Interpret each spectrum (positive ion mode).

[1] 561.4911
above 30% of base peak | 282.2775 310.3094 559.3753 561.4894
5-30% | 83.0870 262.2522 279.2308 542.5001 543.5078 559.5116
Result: Ion formula probably C36H65O4+. This scan alone may not settle the call. RT 9.0 min.

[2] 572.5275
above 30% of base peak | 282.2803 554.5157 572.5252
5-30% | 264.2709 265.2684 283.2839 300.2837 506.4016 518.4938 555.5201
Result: The ion is C34H70NO5+. This scan alone may not settle the call. RT 9.0 min.

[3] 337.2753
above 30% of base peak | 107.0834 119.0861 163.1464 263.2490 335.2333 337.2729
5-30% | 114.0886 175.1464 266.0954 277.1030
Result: Ion formula probably C21H37O3+. This scan alone may not settle the call. RT 9.0 min.

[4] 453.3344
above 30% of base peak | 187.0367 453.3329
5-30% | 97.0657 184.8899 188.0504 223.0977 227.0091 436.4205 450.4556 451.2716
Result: Ion formula probably C30H45O3+. This scan alone may not settle the call. Much of the strong signal is not assigned to this ion. RT 9.0 min.

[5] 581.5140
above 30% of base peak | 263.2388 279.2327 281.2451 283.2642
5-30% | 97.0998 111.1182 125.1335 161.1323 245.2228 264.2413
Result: The ion is C36H69O5+. This scan alone may not settle the call. RT 9.1 min.

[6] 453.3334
above 30% of base peak | 187.0372 [C11H7O3+] 453.3339 [C30H45O3+ (precursor)]
below 5% | 90.9729 166.1193 184.1321 188.0378 195.1300 205.0498 309.1101 451.3051
Result: Ion formula probably C30H45O3+. This scan alone may not settle the call. RT 9.1 min.

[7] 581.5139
above 30% of base peak | 245.2253 [C18H29+] 263.2364 [C18H31O+] 281.2468 [C18H33O2+] 283.2631 [C18H35O2+]
5-30% | 83.0852 [C6H11+] 97.1012 [C7H13+] 111.1161 [C8H15+] 125.1323 [C9H17+] 211.1687 [C13H23O2+] 264.2395
Result: [M+H]+ of C36H68O5; a weak lead is 12-[(Z,12R)-12-hydroxyoctadec-9-enoyl]oxyoctadecanoic acid, CCCCCCC(O)CC=CCCCCCCCC(=O)OC(CCCCCC)CCCCCCCCCCC(=O)O or something close to it. Likely class: Fatty Acyls. RT 9.1 min.
Chance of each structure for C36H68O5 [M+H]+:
- 12-[(Z,12R)-12-hydroxyoctadec-9-enoyl]oxyoctadecanoic acid, CCCCCCC(O)CC=CCCCCCCCC(=O)OC(CCCCCC)CCCCCCCCCCC(=O)O (0.24)
- none of these (0.76)

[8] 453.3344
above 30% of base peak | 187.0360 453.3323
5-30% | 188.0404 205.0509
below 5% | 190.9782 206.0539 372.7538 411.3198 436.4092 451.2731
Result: Ion formula probably C30H45O3+. This scan alone may not settle the call. RT 9.1 min.

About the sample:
Sample origin: Homo sapiens
Instrument: impact
Material: feces
Clinical group: healthy
Time: day 2
Extract: ethanol-water (9:1)
Method: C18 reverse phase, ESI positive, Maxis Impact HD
Study: Malawi Legume Study
Keywords: Stool, metabolomics
Repository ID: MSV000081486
